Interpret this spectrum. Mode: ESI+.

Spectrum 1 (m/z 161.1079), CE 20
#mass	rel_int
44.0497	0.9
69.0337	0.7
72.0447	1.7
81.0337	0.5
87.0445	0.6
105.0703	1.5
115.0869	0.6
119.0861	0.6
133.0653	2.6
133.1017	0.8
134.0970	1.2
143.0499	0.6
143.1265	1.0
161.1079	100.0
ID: Composition C10H13N2+; not identified further. A better scan would help confirm this.

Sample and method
MS platform: Thermo Orbitrap Exploris 480
This injection: clinical group: ME/CFS patient; material: feces; extract: 50% methanol, C18 solid phase extraction; chromatography: Reversed phase; CORTECS UPLC T3 (50 x 2.1mm, 1.6um); condition: MECFS; sample source: Fecal sample
Dataset: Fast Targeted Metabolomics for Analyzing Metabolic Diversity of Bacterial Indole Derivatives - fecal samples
